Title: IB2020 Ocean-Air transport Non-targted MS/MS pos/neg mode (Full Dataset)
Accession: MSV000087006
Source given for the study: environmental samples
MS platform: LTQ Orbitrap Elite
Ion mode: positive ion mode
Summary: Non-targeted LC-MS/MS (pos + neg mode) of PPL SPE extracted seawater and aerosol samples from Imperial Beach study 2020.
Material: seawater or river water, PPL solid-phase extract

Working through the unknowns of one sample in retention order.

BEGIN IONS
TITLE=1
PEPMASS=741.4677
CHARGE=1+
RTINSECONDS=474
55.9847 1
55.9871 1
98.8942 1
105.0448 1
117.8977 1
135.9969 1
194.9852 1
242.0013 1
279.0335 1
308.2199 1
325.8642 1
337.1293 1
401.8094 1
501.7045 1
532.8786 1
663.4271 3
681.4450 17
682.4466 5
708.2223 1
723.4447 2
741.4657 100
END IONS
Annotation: Ion formula probably C45H66NaO7+. A better scan would help confirm this.
Peak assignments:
- 681.4450 C43H62NaO5+ (loss of C2H4O2)
- 741.4657 C45H66NaO7+ precursor

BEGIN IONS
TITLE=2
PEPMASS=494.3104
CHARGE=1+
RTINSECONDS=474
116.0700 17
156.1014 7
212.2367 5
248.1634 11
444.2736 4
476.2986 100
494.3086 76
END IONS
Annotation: C27H44NO7+; most likely C27H43NO7 as [M+H]+. No structure assigned.
Peak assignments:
- 116.0700 C5H10NO2+
- 156.1014 C8H14NO2+
- 212.2367 C14H30N+
- 248.1634 C15H22NO2+
- 444.2736 C26H38NO5+ (loss of CH6O2)
- 476.2986 C27H42NO6+ (loss of H2O)
- 494.3086 C27H44NO7+ precursor

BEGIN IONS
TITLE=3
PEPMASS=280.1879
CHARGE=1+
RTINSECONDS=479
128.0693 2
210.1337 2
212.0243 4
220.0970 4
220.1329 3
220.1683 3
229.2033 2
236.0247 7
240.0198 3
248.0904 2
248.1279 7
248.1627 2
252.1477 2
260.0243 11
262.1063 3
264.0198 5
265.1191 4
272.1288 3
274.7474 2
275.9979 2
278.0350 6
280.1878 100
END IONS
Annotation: Ion formula C14H27NNaO3+; adduct and structure open. This ion alone may not settle the call.

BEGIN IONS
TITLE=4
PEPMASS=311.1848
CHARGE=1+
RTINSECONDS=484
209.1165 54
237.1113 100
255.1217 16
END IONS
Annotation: C17H27O5+; most likely C17H26O5 as [M+H]+. No structure assigned.
Peak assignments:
- 209.1165 C12H17O3+
- 237.1113 C13H17O4+ (loss of C4H10O)
- 255.1217 C13H19O5+ (loss of C4H8)

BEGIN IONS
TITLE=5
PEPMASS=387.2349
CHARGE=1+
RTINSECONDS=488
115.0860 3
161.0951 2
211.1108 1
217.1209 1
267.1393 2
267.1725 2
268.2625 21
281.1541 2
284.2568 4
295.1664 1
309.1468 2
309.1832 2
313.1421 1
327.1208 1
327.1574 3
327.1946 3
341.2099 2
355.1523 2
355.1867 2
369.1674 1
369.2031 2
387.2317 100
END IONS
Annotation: Ion formula probably C18H36NaO7+. This ion alone may not settle the call.

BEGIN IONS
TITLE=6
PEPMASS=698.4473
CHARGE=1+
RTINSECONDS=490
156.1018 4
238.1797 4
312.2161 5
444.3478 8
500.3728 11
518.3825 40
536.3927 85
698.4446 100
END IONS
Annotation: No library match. No confident formula. Neutral losses: C6H10O5 to 536.3927, C6H12O6 to 518.3825.

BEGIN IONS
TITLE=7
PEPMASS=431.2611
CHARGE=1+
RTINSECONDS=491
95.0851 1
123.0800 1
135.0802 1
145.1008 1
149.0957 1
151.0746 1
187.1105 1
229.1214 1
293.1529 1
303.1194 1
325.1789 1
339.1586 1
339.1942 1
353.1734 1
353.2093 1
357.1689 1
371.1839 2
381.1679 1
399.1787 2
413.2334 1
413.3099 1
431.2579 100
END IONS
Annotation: Ion formula probably C20H40NaO8+. This ion alone may not settle the call.

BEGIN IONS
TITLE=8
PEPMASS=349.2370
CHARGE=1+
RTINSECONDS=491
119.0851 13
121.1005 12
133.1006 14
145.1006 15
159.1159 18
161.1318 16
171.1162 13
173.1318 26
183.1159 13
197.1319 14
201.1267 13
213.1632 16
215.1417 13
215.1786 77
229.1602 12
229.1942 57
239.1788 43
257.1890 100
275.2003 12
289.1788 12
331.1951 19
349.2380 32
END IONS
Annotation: C21H33O4+; most likely C21H32O4 as [M+H]+. No structure assigned.
Peak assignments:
- 119.0851 C9H11+
- 121.1005 C9H13+
- 133.1006 C10H13+
- 145.1006 C11H13+
- 159.1159 C12H15+
- 161.1318 C12H17+
- 171.1162 C13H15+
- 173.1318 C13H17+
- 183.1159 C14H15+
- 201.1267 C14H17O+
- 213.1632 C16H21+
- 215.1417 C15H19O+
- 215.1786 C16H23+
- 229.1942 C17H25+
- 239.1788 C18H23+
- 257.1890 C18H25O+ (loss of C3H8O3)
- 289.1788 C18H25O3+ (loss of C3H8O)
- 349.2380 C21H33O4+ precursor

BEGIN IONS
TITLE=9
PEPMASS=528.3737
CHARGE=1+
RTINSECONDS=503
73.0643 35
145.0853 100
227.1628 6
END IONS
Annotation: C25H54NO10+; most likely C25H50O10 as [M+NH4]+. No structure assigned.
Peak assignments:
- 73.0643 C4H9O+
- 145.0853 C7H13O3+
- 227.1628 C13H23O3+

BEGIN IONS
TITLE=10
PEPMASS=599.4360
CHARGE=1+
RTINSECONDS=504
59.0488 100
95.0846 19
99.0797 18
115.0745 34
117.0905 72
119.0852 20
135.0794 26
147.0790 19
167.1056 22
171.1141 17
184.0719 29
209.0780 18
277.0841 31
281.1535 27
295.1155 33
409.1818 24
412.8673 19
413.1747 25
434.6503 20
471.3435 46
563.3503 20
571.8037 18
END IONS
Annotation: Likely PPG (10), CC(O)COC(C)COC(C)COC(C)COC(C)COC(C)COC(C)COC(C)COC(C)COC(C)CO or a close isomer (C30H62O11, [M+H]+). Likely class: Organooxygen compounds.
Peak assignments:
- 59.0488 C3H7O+
- 95.0846 C7H11+
- 99.0797 C6H11O+
- 115.0745 C6H11O2+
- 117.0905 C6H13O2+
- 119.0852 C9H11+
- 135.0794 C9H11O+
- 147.0790 C10H11O+
- 167.1056 C10H15O2+
- 184.0719 C9H12O4+•
Candidates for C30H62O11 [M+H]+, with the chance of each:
- PPG (10), CC(O)COC(C)COC(C)COC(C)COC(C)COC(C)COC(C)COC(C)COC(C)COC(C)CO: 0.43
- CC(O)COC(C)COC(C)COC(C)COC(C)COCC(C)OCC(C)OCC(C)OCC(C)OCC(C)O: 0.13
- none of these: 0.44

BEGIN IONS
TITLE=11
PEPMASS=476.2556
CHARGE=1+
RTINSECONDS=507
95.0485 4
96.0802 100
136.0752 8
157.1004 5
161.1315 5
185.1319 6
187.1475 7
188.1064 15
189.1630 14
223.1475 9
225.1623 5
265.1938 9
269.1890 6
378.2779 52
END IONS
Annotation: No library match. Ranked ion formulas (unconfirmed): C26H39NO5P+ (97% of fragment height). Neutral losses: H3PO4 to 378.2779. Small ions: 161.1315 C12H17+, 136.0752 C8H10NO+, 96.0802 C6H10N+.

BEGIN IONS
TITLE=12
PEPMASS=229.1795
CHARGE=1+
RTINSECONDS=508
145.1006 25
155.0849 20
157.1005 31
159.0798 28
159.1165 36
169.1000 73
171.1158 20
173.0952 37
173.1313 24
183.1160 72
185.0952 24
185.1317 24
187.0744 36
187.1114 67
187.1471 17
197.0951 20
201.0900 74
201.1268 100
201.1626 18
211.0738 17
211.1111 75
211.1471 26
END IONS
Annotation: Ion formula C13H25O3+; adduct and structure open. A better scan would help confirm this.

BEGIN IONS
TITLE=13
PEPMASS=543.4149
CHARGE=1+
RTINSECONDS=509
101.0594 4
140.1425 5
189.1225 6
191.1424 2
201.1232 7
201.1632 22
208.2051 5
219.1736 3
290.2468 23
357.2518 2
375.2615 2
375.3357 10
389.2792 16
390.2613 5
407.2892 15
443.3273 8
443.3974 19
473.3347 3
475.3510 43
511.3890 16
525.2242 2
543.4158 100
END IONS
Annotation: C33H55N2O4+; most likely C33H54N2O4 as [M+H]+. No structure assigned.
Peak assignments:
- 101.0594 C5H9O2+
- 140.1425 C9H18N+
- 189.1225 C8H17N2O3+
- 191.1424 C13H19O+
- 201.1232 C9H17N2O3+
- 201.1632 C15H21+
- 208.2051 C14H26N+
- 219.1736 C15H23O+
- 290.2468 C19H32NO+
- 357.2518 C22H33N2O2+
- 375.2615 C22H35N2O3+
- 375.3357 C24H43N2O+
- 389.2792 C23H37N2O3+
- 390.2613 C23H36NO4+
- 407.2892 C23H39N2O4+
- 443.3273 C32H43O+
- 443.3974 C29H51N2O+
- 473.3347 C28H45N2O4+ (loss of C5H10)
- 475.3510 C28H47N2O4+ (loss of C5H8)
- 543.4158 C33H55N2O4+ precursor

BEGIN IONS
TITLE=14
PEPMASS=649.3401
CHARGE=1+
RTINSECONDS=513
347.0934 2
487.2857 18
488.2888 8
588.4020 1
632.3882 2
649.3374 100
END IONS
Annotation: Ion formula probably C29H54NaO14+.
Peak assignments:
- 347.0934 C12H20NaO10+
- 487.2857 C23H44NaO9+
- 649.3374 C29H54NaO14+ precursor

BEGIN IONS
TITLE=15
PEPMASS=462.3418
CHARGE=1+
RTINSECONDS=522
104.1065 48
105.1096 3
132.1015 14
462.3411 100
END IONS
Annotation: [M+H]+ of C24H47NO7; a weak lead is LDGCC 14:0, CCCCCCCCCCCCCC(=O)OCC(O)COC(OCC[N+](C)(C)C)C(=O)[O-] or something close to it.
Peak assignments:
- 104.1065 C5H14NO+
- 132.1015 C6H14NO2+
- 462.3411 C24H48NO7+ precursor
Candidates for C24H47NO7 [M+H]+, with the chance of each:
- LDGCC 14:0, CCCCCCCCCCCCCC(=O)OCC(O)COC(OCC[N+](C)(C)C)C(=O)[O-]: 0.63
- none of these: 0.37

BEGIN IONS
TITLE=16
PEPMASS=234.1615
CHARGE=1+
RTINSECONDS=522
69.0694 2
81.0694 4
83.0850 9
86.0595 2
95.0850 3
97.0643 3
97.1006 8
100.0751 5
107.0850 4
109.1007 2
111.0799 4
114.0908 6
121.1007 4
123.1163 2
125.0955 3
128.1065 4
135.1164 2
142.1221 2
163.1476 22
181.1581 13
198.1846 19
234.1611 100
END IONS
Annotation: Ion formula probably C12H25ClNO+.
Peak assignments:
- 69.0694 C5H9+
- 81.0694 C6H9+
- 83.0850 C6H11+
- 86.0595 C4H8NO+
- 95.0850 C7H11+
- 97.0643 C6H9O+
- 97.1006 C7H13+
- 100.0751 C5H10NO+
- 107.0850 C8H11+
- 109.1007 C8H13+
- 111.0799 C7H11O+
- 114.0908 C6H12NO+
- 121.1007 C9H13+
- 123.1163 C9H15+
- 125.0955 C8H13O+
- 128.1065 C7H14NO+
- 142.1221 C8H16NO+ (loss of C4H9Cl)
- 198.1846 C12H24NO+ (loss of HCl)
- 234.1611 C12H25ClNO+ precursor

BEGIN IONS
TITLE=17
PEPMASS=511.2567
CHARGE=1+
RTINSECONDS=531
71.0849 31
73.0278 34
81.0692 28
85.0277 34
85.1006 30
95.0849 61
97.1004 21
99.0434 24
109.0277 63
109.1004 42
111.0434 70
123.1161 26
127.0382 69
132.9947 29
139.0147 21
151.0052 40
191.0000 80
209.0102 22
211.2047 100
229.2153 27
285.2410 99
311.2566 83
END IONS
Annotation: A weak lead: SQMG 14:0, C23H44O11S, [M+H-H2O]+.
Peak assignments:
- 71.0849 C5H11+
- 73.0278 C3H5O2+
- 81.0692 C6H9+
- 85.0277 C4H5O2+
- 85.1006 C6H13+
- 95.0849 C7H11+
- 97.1004 C7H13+
- 99.0434 C5H7O2+
- 109.0277 C6H5O2+
- 109.1004 C8H13+
- 111.0434 C6H7O2+
- 123.1161 C9H15+
- 127.0382 C6H7O3+
- 132.9947 C4H5O3S+
- 151.0052 C4H7O4S+
- 191.0000 C6H7O5S+
- 209.0102 C6H9O6S+
- 211.2047 C14H27O+
- 229.2153 C14H29O2+
- 285.2410 C17H33O3+
- 311.2566 C19H35O3+

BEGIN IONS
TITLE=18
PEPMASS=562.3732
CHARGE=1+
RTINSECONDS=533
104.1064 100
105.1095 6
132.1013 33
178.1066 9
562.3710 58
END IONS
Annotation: [M+H]+ of C32H51NO7; a weak lead is LDGCC 22:6, CCC=CCC=CCC=CCC=CCC=CCC=CCCC(=O)OCC(O)COC(OCC[N+](C)(C)C)C(=O)[O-] or something close to it.
Peak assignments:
- 104.1064 C5H14NO+
- 132.1013 C6H14NO2+
- 178.1066 C7H16NO4+
- 562.3710 C32H52NO7+ precursor
Candidates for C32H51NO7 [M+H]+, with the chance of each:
- LDGCC 22:6, CCC=CCC=CCC=CCC=CCC=CCC=CCCC(=O)OCC(O)COC(OCC[N+](C)(C)C)C(=O)[O-]: 0.66
- CCC=CCC=CCC=CCC=CCC=CCC=CCCC(=O)OC(CO)COC(OCC[N+](C)(C)C)C(=O)[O-] (in silico): 0.03
- none of these: 0.31

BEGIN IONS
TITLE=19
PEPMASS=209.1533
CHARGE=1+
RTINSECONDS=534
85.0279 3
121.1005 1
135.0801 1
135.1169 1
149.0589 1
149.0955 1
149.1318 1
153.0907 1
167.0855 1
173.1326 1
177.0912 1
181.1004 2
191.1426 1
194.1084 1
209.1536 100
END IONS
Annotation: C13H21O2+; most likely C13H20O2 as [M+H]+. No structure assigned.
Peak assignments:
- 85.0279 C4H5O2+
- 121.1005 C9H13+ (loss of C4H8O2)
- 135.0801 C9H11O+ (loss of C4H10O)
- 135.1169 C10H15+ (loss of C3H6O2)
- 149.0955 C10H13O+ (loss of C3H8O)
- 149.1318 C11H17+ (loss of C2H4O2)
- 153.0907 C9H13O2+ (loss of C4H8)
- 173.1326 C13H17+ (loss of 2 H2O)
- 191.1426 C13H19O+ (loss of H2O)
- 209.1536 C13H21O2+ precursor

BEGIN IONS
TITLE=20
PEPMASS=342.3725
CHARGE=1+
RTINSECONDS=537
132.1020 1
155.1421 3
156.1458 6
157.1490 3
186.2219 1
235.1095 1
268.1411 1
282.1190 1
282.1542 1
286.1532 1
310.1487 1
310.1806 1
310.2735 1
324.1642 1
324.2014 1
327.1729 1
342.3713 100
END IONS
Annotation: Ion formula probably C22H48NO+. This spectrum alone may not be enough to confirm it.

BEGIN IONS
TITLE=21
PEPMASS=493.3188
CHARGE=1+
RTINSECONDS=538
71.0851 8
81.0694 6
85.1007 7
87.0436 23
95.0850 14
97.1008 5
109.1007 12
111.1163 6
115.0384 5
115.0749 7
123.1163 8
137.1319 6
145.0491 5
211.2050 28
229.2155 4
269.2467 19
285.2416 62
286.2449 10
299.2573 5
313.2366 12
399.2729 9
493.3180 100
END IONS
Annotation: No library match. Ranked ion formulas (unconfirmed): C25H49O7S+ (95% of fragment height). Top candidate: [M+H]+ of C25H48O7S. If C25H49O7S+: fragment formulas: 399.2729 C22H39O6+, 313.2366 C18H33O4+, 299.2573 C18H35O3+, 285.2416 C17H33O3+, 269.2467 C17H33O2+, 229.2155 C14H29O2+, 211.2050 C14H27O+, 145.0491 C6H9O4+, 137.1319 C10H17+, 123.1163 C9H15+, 115.0749 C6H11O2+, 115.0384 C5H7O3+, 111.1163 C8H15+, 109.1007 C8H13+, 97.1008 C7H13+, 95.0850 C7H11+, 87.0436 C4H7O2+, 85.1007 C6H13+, 81.0694 C6H9+, 71.0851 C5H11+.

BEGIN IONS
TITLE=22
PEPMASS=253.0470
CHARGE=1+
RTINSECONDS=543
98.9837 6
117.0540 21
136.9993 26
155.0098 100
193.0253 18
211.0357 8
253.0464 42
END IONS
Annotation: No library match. Ranked ion formulas (unconfirmed): C8H14O7P+ (75% of fragment height); C13H10NaO4+ (75% of fragment height); C10H14KO5+ (75% of fragment height). Top candidate: [M+H]+ of C8H13O7P. If C8H14O7P+: fragments: 211.0357 C6H12O6P+, 193.0253 C6H10O5P+, 155.0098 C3H8O5P+, 136.9993 C3H6O4P+, 117.0540 C5H9O3+, 98.9837 H4O4P+. Neutral losses: C2H4O2 to 193.0253.
